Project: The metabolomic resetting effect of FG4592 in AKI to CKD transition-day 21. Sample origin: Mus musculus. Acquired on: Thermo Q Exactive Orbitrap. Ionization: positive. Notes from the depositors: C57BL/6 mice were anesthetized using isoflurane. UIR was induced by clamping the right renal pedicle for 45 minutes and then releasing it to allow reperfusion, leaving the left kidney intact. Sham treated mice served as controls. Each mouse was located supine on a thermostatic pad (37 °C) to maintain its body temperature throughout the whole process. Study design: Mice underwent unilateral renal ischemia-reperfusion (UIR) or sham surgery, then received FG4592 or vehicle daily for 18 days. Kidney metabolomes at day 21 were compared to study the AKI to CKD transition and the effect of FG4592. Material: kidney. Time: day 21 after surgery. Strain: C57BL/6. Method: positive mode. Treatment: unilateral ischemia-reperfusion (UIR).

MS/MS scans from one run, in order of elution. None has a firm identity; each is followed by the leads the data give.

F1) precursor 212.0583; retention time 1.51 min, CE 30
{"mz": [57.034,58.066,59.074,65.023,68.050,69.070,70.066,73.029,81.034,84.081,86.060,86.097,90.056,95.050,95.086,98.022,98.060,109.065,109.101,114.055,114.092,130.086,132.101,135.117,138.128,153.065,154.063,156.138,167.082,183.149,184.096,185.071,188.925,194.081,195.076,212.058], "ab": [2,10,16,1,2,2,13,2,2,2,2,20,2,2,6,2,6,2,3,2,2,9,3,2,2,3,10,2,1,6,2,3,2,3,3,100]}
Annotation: Neutral losses: SO3 to 132.101. Small ions: 130.086 C6H12NO2+, 114.092 C6H12NO+, 109.065 C7H9O+, 98.060 C5H8NO+, 95.086 C7H11+, 95.050 C6H7O+, 90.056 C3H8NO2+, 86.097 C5H12N+, 86.060 C4H8NO+, 84.081 C5H10N+, 81.034 C5H5O+, 73.029 C3H5O2+, 70.066 C4H8N+, 69.070 C5H9+, 68.050 C4H6N+. Possible markers: 86.097 (leucine or isoleucine immonium), 70.066 (proline immonium). No formula scored well. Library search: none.

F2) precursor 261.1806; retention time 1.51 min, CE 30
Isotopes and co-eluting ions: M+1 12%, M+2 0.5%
{"mz": [144.102,145.105], "ab": [100,5], "assignment": ["C7H14NO2+ (C5H11NO2 lost)",""]}
Annotation: Tentative composition C12H25N2O4+. Estimated probability 0.86.

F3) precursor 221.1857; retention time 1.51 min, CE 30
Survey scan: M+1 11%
{"mz": [102.092,104.107], "ab": [4,100], "assignment": ["","C5H14NO+ (C5H11NO2 lost)"]}
Annotation: Tentative composition C10H25N2O3+. This ion alone may not settle the call. Estimated probability 0.88.

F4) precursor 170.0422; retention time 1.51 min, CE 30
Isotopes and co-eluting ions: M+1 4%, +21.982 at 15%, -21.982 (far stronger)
{"mz": [70.066,72.045,84.045,89.071,110.060,111.044,124.076,124.087,125.060,126.055,130.050,142.086,151.087,152.032,152.070,170.043], "ab": [10,16,56,31,3,6,11,10,3,3,100,4,3,65,13,30], "assignment": ["","C3H6NO+ (C2H3NaO3 lost)","C4H6NO+ (CH3NaO3 lost)","","","","","","","","C5H8NO3+ (HNaO lost)","","","C5H7NNaO3+ (H2O lost)","","C5H9NNaO4+ precursor"]}
Annotation: Tentatively glutamic acid, NC(CCC(=O)O)C(=O)O (C5H9NO4, [M+Na]+). Class: Carboxylic acids and derivatives. Estimated probability 0.53.
Candidates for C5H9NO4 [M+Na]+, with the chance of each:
- glutamic acid, NC(CCC(=O)O)C(=O)O, p=53%
- N-acetylserine, CC(=O)NC(CO)C(=O)O, p=4%
- other, p=43%

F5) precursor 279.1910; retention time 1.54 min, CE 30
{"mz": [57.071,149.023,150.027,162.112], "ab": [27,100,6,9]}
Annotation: Tentative composition C12H27N2O5+. This ion alone may not settle the call. The spectrum may be mixed.

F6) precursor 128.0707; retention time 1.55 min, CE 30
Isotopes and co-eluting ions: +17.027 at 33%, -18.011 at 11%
{"mz": [53.039,55.019,55.055,57.034,57.045,57.071,69.034,69.071,71.050,73.065,81.034,82.066,83.050,83.061,83.086,84.045,84.081,85.029,86.061,86.097,99.044,100.040,100.076,109.029,110.024,110.060,111.117,128.071], "ab": [3,5,12,5,8,3,4,12,8,4,10,93,7,34,4,15,3,4,6,4,7,4,15,13,5,15,3,100], "assignment": ["","C3H3O+ (C3H7NO lost)","C4H7+ (C2H3NO2 lost)","C3H5O+ (C3H5NO lost)","","","C4H5O+ (C2H5NO lost)","C5H9+ (CHNO2 lost)","C4H7O+ (C2H3NO lost)","C4H9O+ (C2HNO lost)","C5H5O+ (CH5NO lost)","C5H8N+ (CH2O2 lost)","C5H7O+ (CH3NO lost)","","","C4H6NO+ (C2H4O lost)","","C4H5O2+ (C2H5N lost)","C4H8NO+ (C2H2O lost)","","C5H7O2+ (CH3N lost)","C4H6NO2+ (C2H4 lost)","C5H10NO+ (CO lost)","","","C6H8NO+ (H2O lost)","","C6H10NO2+ precursor"]}
Annotation: Likely formula C6H9NO2 ([M+H]+, ion C6H10NO2+). Estimated probability 0.74.

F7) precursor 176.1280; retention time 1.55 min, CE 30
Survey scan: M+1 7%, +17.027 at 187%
{"mz": [55.055,58.066,60.056,60.082,70.066,71.050,99.044,113.071,114.055,115.087,116.071,116.107,117.055,128.951,130.065,145.029,146.962,148.076,148.097,159.076,160.079,176.128], "ab": [1,1,1,18,3,1,7,4,1,2,4,1,5,1,1,1,1,1,1,10,1,100], "assignment": ["C4H7+ (C4H11NO3 lost)","C3H8N+ (C5H10O3 lost)","","C3H10N+ (C5H8O3 lost)","C4H8N+ (C4H10O3 lost)","C4H7O+ (C4H11NO2 lost)","C5H7O2+ (C3H11NO lost)","","C5H8NO2+ (C3H10O lost)","","C5H10NO2+ (C3H8O lost)","C6H14NO+ (C2H4O2 lost)","C5H9O3+ (C3H9N lost)","","","","","","C6H14NO3+ (C2H4 lost)","","","C8H18NO3+ precursor"]}
Annotation: Likely formula C8H17NO3 ([M+H]+, ion C8H18NO3+). Estimated probability 0.78.

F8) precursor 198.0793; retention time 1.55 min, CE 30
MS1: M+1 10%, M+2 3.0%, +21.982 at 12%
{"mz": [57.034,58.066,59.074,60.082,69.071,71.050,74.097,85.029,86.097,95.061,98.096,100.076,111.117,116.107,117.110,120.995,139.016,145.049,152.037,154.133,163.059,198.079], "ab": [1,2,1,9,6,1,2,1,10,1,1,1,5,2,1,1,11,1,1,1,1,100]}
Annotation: Small ions: 116.107 C6H14NO+, 95.061 C5H7N2+, 86.097 C5H12N+, 74.097 C4H12N+, 69.071 C5H9+. Possible markers: 86.097 (leucine or isoleucine immonium). No formula scored well. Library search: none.

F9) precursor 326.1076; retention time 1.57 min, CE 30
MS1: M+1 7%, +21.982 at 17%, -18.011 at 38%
{"mz": [76.040,84.045,84.081,85.029,90.055,103.039,112.040,116.107,121.029,123.044,130.050,130.086,132.077,142.050,147.113,151.039,152.034,154.050,166.050,167.034,168.065,178.050,179.034,188.055,196.062,197.045,214.071,215.055,232.082,254.066,272.077,290.087], "ab": [23,5,5,6,4,8,9,29,25,6,7,7,100,8,9,9,7,7,4,20,3,3,12,7,10,25,4,7,3,3,3,8], "assignment": ["C2H6NO2+","C4H6NO+","C5H10N+","C4H5O2+","","C4H7O3+","C5H6NO2+","C6H14NO+","C7H5O2+","C7H7O2+","C5H8NO3+ (C6H12O7 lost)","C6H12NO2+ (C5H8O8 lost)","","C6H8NO3+ (C5H12O7 lost)","","C8H7O3+ (C3H13NO7 lost)","C7H6NO3+ (C4H14O7 lost)","C7H8NO3+ (C4H12O7 lost)","C8H8NO3+ (C3H12O7 lost)","C8H7O4+ (C3H13NO6 lost)","","","C9H7O4+ (C2H13NO6 lost)","C7H10NO5+ (C4H10O5 lost)","","C9H9O5+ (C2H11NO5 lost)","C9H12NO5+ (C2H8O5 lost)","C9H11O6+ (C2H9NO4 lost)","","","","C11H16NO8+ (2 H2O lost)"]}
Annotation: Tentatively N-Glycolylneuraminic acid, O=C(CO)NC1C(O)CC(O)(C(=O)O)OC1C(O)C(O)CO (C11H19NO10, [M+H]+). Estimated probability 0.62.
Candidates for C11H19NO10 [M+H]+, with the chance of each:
- N-Glycolylneuraminic acid, O=C(CO)NC1C(O)CC(O)(C(=O)O)OC1C(O)C(O)CO, p=62%
- O=C(CO)NC1C(O)CC(O)(C(=O)O)OC(C(O)CO)C1O, p=6%
- NC1C(O)CC(OC(=O)CO)(C(=O)O)OC1C(O)C(O)CO, p=5%
- O=C(CO)NC1(O)C(O)CC(C(=O)O)OC1C(O)C(O)CO, p=5%
- O=C(CO)NC(C(O)CC(=O)C(=O)O)C(O)C(O)C(O)CO, p=4%
- other, p=18%

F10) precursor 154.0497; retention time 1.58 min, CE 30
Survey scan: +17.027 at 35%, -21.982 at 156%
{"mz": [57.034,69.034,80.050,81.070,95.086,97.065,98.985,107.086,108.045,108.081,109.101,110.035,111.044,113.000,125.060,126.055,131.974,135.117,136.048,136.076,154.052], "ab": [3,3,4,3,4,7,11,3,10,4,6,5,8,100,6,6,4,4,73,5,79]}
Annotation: Small ions: 126.055 C6H8NO2+, 111.044 C6H7O2+, 110.035 C4H4N3O+, 108.045 C6H6NO+. No formula scored well. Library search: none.

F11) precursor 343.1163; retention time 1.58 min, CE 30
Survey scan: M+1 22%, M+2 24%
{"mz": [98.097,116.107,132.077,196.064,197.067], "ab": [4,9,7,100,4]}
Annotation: Small ions: 116.107 C6H14NO+. Formula candidates: C14H20ClN4O4+ (score 0.10, explains 94%). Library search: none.

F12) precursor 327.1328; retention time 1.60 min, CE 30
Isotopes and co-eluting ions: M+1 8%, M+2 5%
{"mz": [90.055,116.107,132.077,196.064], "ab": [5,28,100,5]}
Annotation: Formula candidates: C10H23N4O6S+ (score 0.89, explains 93%). The first would be C10H22N4O6S as [M+H]+. If C10H23N4O6S+: peaks explained: 196.064 C6H14NO4S+, 132.077 C4H10N3O2+, 116.107 C6H14NO+, 90.055 C3H8NO2+. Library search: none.

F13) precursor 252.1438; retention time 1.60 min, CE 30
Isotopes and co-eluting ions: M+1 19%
{"mz": [102.092,104.107,120.102,121.106,132.102,252.144], "ab": [6,13,100,10,3,11], "assignment": ["C5H12NO+ (C5H10O5 lost)","C5H14NO+ (C5H8O5 lost)","C5H14NO2+ (C5H8O4 lost)","","","C10H22NO6+ precursor"]}
Annotation: Likely formula C10H22NO6 ([M]+, ion C10H22NO6+). A better scan would help confirm this. Estimated probability 0.74.
Candidates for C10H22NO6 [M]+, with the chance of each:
- C[N+](C)(C)CCOC(=O)C(O)C(O)C(O)CO (in silico), p=14%
- other, p=86%

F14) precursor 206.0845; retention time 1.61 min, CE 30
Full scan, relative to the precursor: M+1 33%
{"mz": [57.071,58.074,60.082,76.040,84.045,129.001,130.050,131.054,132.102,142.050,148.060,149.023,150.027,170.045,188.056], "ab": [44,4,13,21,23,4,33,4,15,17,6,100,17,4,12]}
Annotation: Small ions: 132.102 C6H14NO2+, 130.050 C5H8NO3+, 84.045 C4H6NO+, 76.040 C2H6NO2+. Possible markers: 84.045 (glutamate or glutamine fragment). No formula scored well. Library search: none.

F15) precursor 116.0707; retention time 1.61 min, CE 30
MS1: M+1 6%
{"mz": [70.066,116.071], "ab": [100,31], "assignment": ["C4H8N+ (CH2O2 lost)","C5H10NO2+ precursor"]}
Annotation: Composition C5H10NO2+; not identified further. May be an in-source fragment. Estimated probability 1.00.

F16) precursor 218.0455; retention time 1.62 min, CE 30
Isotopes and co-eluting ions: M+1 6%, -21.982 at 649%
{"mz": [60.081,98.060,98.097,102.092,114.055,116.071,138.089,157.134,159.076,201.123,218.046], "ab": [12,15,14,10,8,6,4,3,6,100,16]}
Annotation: Composition C6H13NNaO4S+; not identified further. This ion alone may not settle the call. Some main peaks are unassigned, so the spectrum may be mixed.
